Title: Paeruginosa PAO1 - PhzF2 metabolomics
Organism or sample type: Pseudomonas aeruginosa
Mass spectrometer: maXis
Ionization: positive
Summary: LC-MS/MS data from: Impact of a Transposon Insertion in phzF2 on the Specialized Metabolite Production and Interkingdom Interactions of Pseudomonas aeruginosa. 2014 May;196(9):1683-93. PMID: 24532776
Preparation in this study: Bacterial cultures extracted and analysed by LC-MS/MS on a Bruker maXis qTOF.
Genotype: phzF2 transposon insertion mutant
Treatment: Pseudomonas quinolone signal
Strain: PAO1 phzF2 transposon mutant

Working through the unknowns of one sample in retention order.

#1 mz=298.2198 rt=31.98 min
- ion at 159.0685, 868
- ion at 159.9200, 27
- ion at 160.0723, 154
- ion at 161.0806, 43
- ion at 172.0766, 616 <C11H10NO+ (C9H18 lost)>
- ion at 173.0826, 191
- ion at 174.0883, 27
- ion at 184.0751, 62 <C12H10NO+ (C8H18 lost)>
- ion at 185.0834, 65
- ion at 186.0915, 79 <C12H12NO+ (C8H16 lost)>
- ion at 187.0964, 37
- ion at 194.0978, 43
- ion at 198.0929, 71 <C13H12NO+ (C7H16 lost)>
- ion at 200.1044, 56
- ion at 214.1230, 29
- ion at 226.1214, 41 <C15H16NO+ (C5H12 lost)>
- ion at 256.1727, 37
- ion at 298.2175, 999 <C20H28NO+ (precursor)>
Interpretation: [M+H]+ of C20H27NO; a weak lead is CCCCCCCCC=CCc1cc(=O)c2ccccc2[nH]1 or something close to it. Class: Quinolines and derivatives. Estimated probability 0.52.
Chance of each structure for C20H27NO [M+H]+: CCCCCCCCC=CCc1cc(=O)c2ccccc2[nH]1 52%; 2-[(E)-dec-1-enyl]-1-methylquinolin-4-one, CCCCCCCCC=Cc1cc(=O)c2ccccc2n1C 6%; 2-octyl-1-prop-1-enylquinolin-4-one, CC=Cn1c(CCCCCCCC)cc(=O)c2ccccc21 4%; none of these 38%

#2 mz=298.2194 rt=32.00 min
- ion at 158.0603, 26
- ion at 159.0687, 699
- ion at 160.0724, 146
- ion at 161.0781, 31
- ion at 172.0765, 635 <C11H10NO+ (C9H18 lost)>
- ion at 173.0827, 213
- ion at 183.0688, 28
- ion at 184.0763, 124 <C12H10NO+ (C8H18 lost)>
- ion at 186.0911, 112 <C12H12NO+ (C8H16 lost)>
- ion at 198.0918, 71 <C13H12NO+ (C7H16 lost)>
- ion at 199.0990, 44
- ion at 200.1068, 72 <C13H14NO+ (C7H14 lost)>
- ion at 210.0975, 55
- ion at 212.1092, 32 <C14H14NO+ (C6H14 lost)>
- ion at 214.1199, 43
- ion at 224.1097, 34
- ion at 242.1611, 25
- ion at 298.2173, 999 <C20H28NO+ (precursor)>
Interpretation: [M+H]+ of C20H27NO; a weak lead is CCCCCCCCC=CCc1cc(=O)c2ccccc2[nH]1 or something close to it. Class: Quinolines and derivatives. Estimated probability 0.52.
Chance of each structure for C20H27NO [M+H]+: CCCCCCCCC=CCc1cc(=O)c2ccccc2[nH]1 52%; 2-[(E)-dec-1-enyl]-1-methylquinolin-4-one, CCCCCCCCC=Cc1cc(=O)c2ccccc2n1C 6%; 2-octyl-1-prop-1-enylquinolin-4-one, CC=Cn1c(CCCCCCCC)cc(=O)c2ccccc21 4%; none of these 38%

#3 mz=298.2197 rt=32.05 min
- ion at 130.0706, 35
- ion at 146.0618, 28
- ion at 158.0590, 36 <C10H8NO+ (C10H20 lost)>
- ion at 159.0689, 604
- ion at 160.0724, 78
- ion at 161.0783, 33
- ion at 172.0769, 622 <C11H10NO+ (C9H18 lost)>
- ion at 173.0822, 227
- ion at 184.0753, 33 <C12H10NO+ (C8H18 lost)>
- ion at 186.0920, 120 <C12H12NO+ (C8H16 lost)>
- ion at 198.0946, 44
- ion at 199.0987, 44
- ion at 200.1066, 36 <C13H14NO+ (C7H14 lost)>
- ion at 210.0938, 28
- ion at 212.1060, 33 <C14H14NO+ (C6H14 lost)>
- ion at 214.1261, 23
- ion at 296.1999, 39
- ion at 298.2174, 999 <C20H28NO+ (precursor)>
Interpretation: [M+H]+ of C20H27NO; a weak lead is CCCCCCCCC=CCc1cc(=O)c2ccccc2[nH]1 or something close to it. Class: Quinolines and derivatives. Estimated probability 0.51.
Chance of each structure for C20H27NO [M+H]+: CCCCCCCCC=CCc1cc(=O)c2ccccc2[nH]1 51%; 2-[(E)-dec-1-enyl]-1-methylquinolin-4-one, CCCCCCCCC=Cc1cc(=O)c2ccccc2n1C 6%; 2-octyl-1-prop-1-enylquinolin-4-one, CC=Cn1c(CCCCCCCC)cc(=O)c2ccccc21 4%; none of these 39%

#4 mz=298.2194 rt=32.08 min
- ion at 139.8946, 91
- ion at 158.0621, 78
- ion at 159.0678, 999
- ion at 160.0747, 139 <C10H10NO+ (C10H18 lost)>
- ion at 172.0751, 735 <C11H10NO+ (C9H18 lost)>
- ion at 172.1017, 105
- ion at 173.0840, 264
- ion at 174.0951, 102
- ion at 183.0703, 142
- ion at 184.0769, 132 <C12H10NO+ (C8H18 lost)>
- ion at 185.0838, 108
- ion at 186.0972, 244
- ion at 187.0981, 81
- ion at 198.0872, 186
- ion at 199.0982, 108
- ion at 210.0928, 152
- ion at 214.1395, 81
- ion at 298.2156, 955 <C20H28NO+ (precursor)>
Interpretation: [M+H]+ of C20H27NO; a weak lead is CCCCCCCCC=CCc1cc(=O)c2ccccc2[nH]1 or something close to it. Class: Quinolines and derivatives. Estimated probability 0.64.
Chance of each structure for C20H27NO [M+H]+: CCCCCCCCC=CCc1cc(=O)c2ccccc2[nH]1 50%; 2-[(E)-dec-1-enyl]-1-methylquinolin-4-one, CCCCCCCCC=Cc1cc(=O)c2ccccc2n1C 6%; 2-octyl-1-prop-1-enylquinolin-4-one, CC=Cn1c(CCCCCCCC)cc(=O)c2ccccc21 4%; none of these 40%

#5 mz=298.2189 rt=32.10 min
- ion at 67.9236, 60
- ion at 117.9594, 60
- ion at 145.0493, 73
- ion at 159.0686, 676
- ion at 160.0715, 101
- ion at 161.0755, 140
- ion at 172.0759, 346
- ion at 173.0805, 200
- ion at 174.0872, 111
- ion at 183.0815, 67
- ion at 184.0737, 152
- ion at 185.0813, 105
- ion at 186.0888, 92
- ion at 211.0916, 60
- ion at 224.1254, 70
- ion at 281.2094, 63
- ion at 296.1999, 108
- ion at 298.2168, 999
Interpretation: Ion formula C20H28NO+; adduct and structure open. This scan alone may not settle the call.

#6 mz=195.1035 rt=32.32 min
- ion at 95.0499, 280 <C6H7O+ (C5H8O2 lost)>
- ion at 109.1020, 88 <C8H13+ (C3H2O3 lost)>
- ion at 121.0278, 999 <C7H5O2+ (C4H10O lost)>
- ion at 122.0318, 50
- ion at 149.0597, 204 <C9H9O2+ (C2H6O lost)>
Interpretation: Ion C11H15O3+, likely [M+H]+ of C11H14O3; structure open. Estimated probability 0.89.

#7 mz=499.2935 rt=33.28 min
- ion at 158.9654, 189
- ion at 169.0508, 160 <C8H9O4+>
- ion at 183.0985, 301 <C8H16NaO3+>
- ion at 185.1046, 69
- ion at 187.0606, 179 <C8H11O5+>
- ion at 195.0077, 96
- ion at 211.1317, 607
- ion at 212.1341, 85
- ion at 269.2134, 69 <C16H29O3+>
- ion at 329.1586, 306
- ion at 330.1595, 91
- ion at 353.2295, 999 <C18H34NaO5+ (C6H10O4 lost)>
- ion at 354.2362, 237
- ion at 357.1905, 554
- ion at 358.1887, 112
- ion at 459.2490, 213
- ion at 483.2575, 67 <C23H40NaO9+ (CH4 lost)>
- ion at 499.2906, 946 <C24H44NaO9+ (precursor)>
Interpretation: [M+Na]+ of C24H44O9; a weak lead is CCCCCCCC(CC(=O)O)OC(=O)CC(CCCCC)OC1OC(C)C(O)C(O)C1O or something close to it. Class: Fatty Acyls. Estimated probability 0.52.
Chance of each structure for C24H44O9 [M+Na]+: CCCCCCCC(CC(=O)O)OC(=O)CC(CCCCC)OC1OC(C)C(O)C(O)C1O 14%; CCCCCCCC(CC(=O)OC(CCCCC)CC(=O)O)OC1OC(C)C(O)C(O)C1O (in silico) 5%; none of these 81%

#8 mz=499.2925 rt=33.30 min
- ion at 158.9624, 73
- ion at 169.0453, 110
- ion at 176.9932, 26
- ion at 183.1000, 326
- ion at 184.1039, 49
- ion at 187.0600, 87 <C8H11O5+>
- ion at 211.1316, 381
- ion at 212.1364, 59
- ion at 226.9515, 34
- ion at 329.1585, 245
- ion at 330.1629, 50
- ion at 353.2312, 754 <C18H34NaO5+ (C6H10O4 lost)>
- ion at 354.2332, 185
- ion at 355.2354, 36
- ion at 357.1895, 389
- ion at 358.1957, 65
- ion at 459.2465, 97
- ion at 499.2903, 999 <C24H44NaO9+ (precursor)>
Interpretation: [M+Na]+ of C24H44O9; a weak lead is CCCCCCCC(CC(=O)O)OC(=O)CC(CCCCC)OC1OC(C)C(O)C(O)C1O or something close to it. Class: Fatty Acyls. Estimated probability 0.52.
Chance of each structure for C24H44O9 [M+Na]+: CCCCCCCC(CC(=O)O)OC(=O)CC(CCCCC)OC1OC(C)C(O)C(O)C1O 14%; CCCCCCCC(CC(=O)OC(CCCCC)CC(=O)O)OC1OC(C)C(O)C(O)C1O (in silico) 5%; none of these 81%

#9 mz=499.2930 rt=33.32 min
- ion at 158.9635, 81
- ion at 169.0476, 168 <C6H10NaO4+>
- ion at 183.0989, 453 <C8H16NaO3+>
- ion at 184.1023, 97
- ion at 187.0587, 96
- ion at 188.0647, 33
- ion at 211.1311, 423
- ion at 212.1342, 60
- ion at 226.9539, 49
- ion at 329.1578, 327
- ion at 330.1591, 127
- ion at 353.2299, 999 <C18H34NaO5+ (C6H10O4 lost)>
- ion at 354.2346, 164
- ion at 357.1884, 336
- ion at 358.1908, 38
- ion at 359.1875, 43
- ion at 395.2404, 47
- ion at 499.2883, 974 <C24H44NaO9+ (precursor)>
Interpretation: [M+Na]+ of C24H44O9; a weak lead is CCCCCCCC(CC(=O)O)OC(=O)CC(CCCCC)OC1OC(C)C(O)C(O)C1O or something close to it. Class: Fatty Acyls. Estimated probability 0.52.
Chance of each structure for C24H44O9 [M+Na]+: CCCCCCCC(CC(=O)O)OC(=O)CC(CCCCC)OC1OC(C)C(O)C(O)C1O 14%; CCCCCCCC(CC(=O)OC(CCCCC)CC(=O)O)OC1OC(C)C(O)C(O)C1O (in silico) 5%; none of these 81%

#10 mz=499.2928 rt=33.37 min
- ion at 158.9639, 42
- ion at 169.0458, 121 <C6H10NaO4+>
- ion at 183.0994, 797 <C8H16NaO3+>
- ion at 184.1015, 66
- ion at 187.0586, 87
- ion at 211.1308, 292 <C10H20NaO3+>
- ion at 212.1319, 44
- ion at 226.9503, 24
- ion at 229.1421, 28
- ion at 329.1581, 565
- ion at 330.1609, 151
- ion at 335.2180, 23
- ion at 353.2296, 999 <C18H34NaO5+ (C6H10O4 lost)>
- ion at 354.2348, 228
- ion at 355.2368, 56
- ion at 357.1885, 172
- ion at 358.1862, 42
- ion at 499.2885, 979 <C24H44NaO9+ (precursor)>
Interpretation: [M+Na]+ of C24H44O9; a weak lead is CCCCCCCC(CC(=O)O)OC(=O)CC(CCCCC)OC1OC(C)C(O)C(O)C1O or something close to it. Class: Fatty Acyls. Estimated probability 0.52.
Chance of each structure for C24H44O9 [M+Na]+: CCCCCCCC(CC(=O)O)OC(=O)CC(CCCCC)OC1OC(C)C(O)C(O)C1O 14%; CCCCCCCC(CC(=O)OC(CCCCC)CC(=O)O)OC1OC(C)C(O)C(O)C1O (in silico) 5%; none of these 81%

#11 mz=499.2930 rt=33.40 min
- ion at 158.9644, 27
- ion at 169.0472, 100 <C6H10NaO4+>
- ion at 171.1404, 29
- ion at 183.0988, 623 <C8H16NaO3+>
- ion at 184.1033, 60
- ion at 187.0588, 151
- ion at 211.1315, 104
- ion at 212.1355, 25
- ion at 226.9574, 25
- ion at 311.1541, 22
- ion at 329.1574, 709
- ion at 330.1611, 128
- ion at 353.2305, 804 <C18H34NaO5+ (C6H10O4 lost)>
- ion at 354.2340, 156
- ion at 355.2347, 49
- ion at 357.1865, 190 <C16H30NaO7+ (C8H14O2 lost)>
- ion at 358.1927, 66
- ion at 499.2881, 999 <C24H44NaO9+ (precursor)>
Interpretation: [M+Na]+ of C24H44O9; a weak lead is CCCCCCCC(CC(=O)O)OC(=O)CC(CCCCC)OC1OC(C)C(O)C(O)C1O or something close to it. Class: Fatty Acyls. Estimated probability 0.52.
Chance of each structure for C24H44O9 [M+Na]+: CCCCCCCC(CC(=O)O)OC(=O)CC(CCCCC)OC1OC(C)C(O)C(O)C1O 14%; CCCCCCCC(CC(=O)OC(CCCCC)CC(=O)O)OC1OC(C)C(O)C(O)C1O (in silico) 5%; none of these 81%

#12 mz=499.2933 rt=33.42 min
- ion at 158.9628, 76
- ion at 159.9697, 24
- ion at 169.0476, 136 <C6H10NaO4+>
- ion at 183.0995, 583 <C8H16NaO3+>
- ion at 184.1024, 68
- ion at 187.0581, 73 <C6H12NaO5+>
- ion at 201.1133, 22
- ion at 211.1311, 131
- ion at 226.9539, 28
- ion at 329.1573, 587
- ion at 330.1597, 147
- ion at 335.2175, 25
- ion at 353.2303, 839 <C18H34NaO5+ (C6H10O4 lost)>
- ion at 354.2338, 152
- ion at 355.2392, 41
- ion at 357.1895, 79
- ion at 358.1884, 22
- ion at 499.2875, 999 <C24H44NaO9+ (precursor)>
Interpretation: [M+Na]+ of C24H44O9; a weak lead is CCCCCCCC(CC(=O)O)OC(=O)CC(CCCCC)OC1OC(C)C(O)C(O)C1O or something close to it. Class: Fatty Acyls. Estimated probability 0.52.
Chance of each structure for C24H44O9 [M+Na]+: CCCCCCCC(CC(=O)O)OC(=O)CC(CCCCC)OC1OC(C)C(O)C(O)C1O 14%; CCCCCCCC(CC(=O)OC(CCCCC)CC(=O)O)OC1OC(C)C(O)C(O)C1O (in silico) 5%; none of these 81%

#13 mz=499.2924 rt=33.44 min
- ion at 115.1163, 42
- ion at 158.9633, 135
- ion at 169.0485, 164
- ion at 170.0470, 42
- ion at 183.0996, 694 <C8H16NaO3+>
- ion at 184.1055, 90
- ion at 185.1087, 66
- ion at 187.0580, 41 <C6H12NaO5+>
- ion at 211.1284, 127
- ion at 226.9506, 97
- ion at 329.1580, 779
- ion at 330.1606, 135
- ion at 331.1675, 63
- ion at 353.2297, 999 <C18H34NaO5+ (C6H10O4 lost)>
- ion at 354.2330, 208
- ion at 357.1922, 124
- ion at 358.1859, 47
- ion at 499.2898, 887 <C24H44NaO9+ (precursor)>
Interpretation: [M+Na]+ of C24H44O9; a weak lead is CCCCCCCC(CC(=O)O)OC(=O)CC(CCCCC)OC1OC(C)C(O)C(O)C1O or something close to it. Class: Fatty Acyls. Estimated probability 0.52.
Chance of each structure for C24H44O9 [M+Na]+: CCCCCCCC(CC(=O)O)OC(=O)CC(CCCCC)OC1OC(C)C(O)C(O)C1O 14%; CCCCCCCC(CC(=O)OC(CCCCC)CC(=O)O)OC1OC(C)C(O)C(O)C1O (in silico) 5%; none of these 81%

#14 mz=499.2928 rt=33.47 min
- ion at 90.9771, 85
- ion at 153.9437, 75
- ion at 154.0918, 85
- ion at 158.9620, 302
- ion at 169.0469, 281 <C6H10NaO4+>
- ion at 183.0993, 764 <C8H16NaO3+>
- ion at 184.1028, 263
- ion at 187.0604, 103 <C8H11O5+>
- ion at 193.1253, 92
- ion at 211.1324, 117
- ion at 226.9491, 96
- ion at 329.1563, 697 <C14H26NaO7+ (C10H18O2 lost)>
- ion at 330.1560, 220
- ion at 331.1631, 89
- ion at 353.2284, 999 <C18H34NaO5+ (C6H10O4 lost)>
- ion at 354.2380, 192
- ion at 357.1902, 82
- ion at 499.2875, 996 <C24H44NaO9+ (precursor)>
Interpretation: [M+Na]+ of C24H44O9; a weak lead is CCCCCCCC(CC(=O)O)OC(=O)CC(CCCCC)OC1OC(C)C(O)C(O)C1O or something close to it. Class: Fatty Acyls. Estimated probability 0.52.
Chance of each structure for C24H44O9 [M+Na]+: CCCCCCCC(CC(=O)O)OC(=O)CC(CCCCC)OC1OC(C)C(O)C(O)C1O 14%; CCCCCCCC(CC(=O)OC(CCCCC)CC(=O)O)OC1OC(C)C(O)C(O)C1O (in silico) 5%; none of these 81%

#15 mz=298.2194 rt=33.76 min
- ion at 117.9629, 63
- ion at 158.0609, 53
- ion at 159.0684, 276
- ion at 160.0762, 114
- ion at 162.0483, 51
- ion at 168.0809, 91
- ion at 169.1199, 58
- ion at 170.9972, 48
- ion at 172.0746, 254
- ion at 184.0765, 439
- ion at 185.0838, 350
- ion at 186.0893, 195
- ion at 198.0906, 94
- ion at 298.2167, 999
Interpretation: Ranked ion formulas (unconfirmed): C20H28NO+ (score 0.90, explains 71%). The first would be C20H27NO as [M+H]+. Under C20H28NO+: assigned ions: 198.0906 C13H12NO+, 184.0765 C12H10NO+, 172.0746 C11H10NO+, 168.0809 C12H10N+, 160.0762 C10H10NO+, 158.0609 C10H8NO+. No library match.
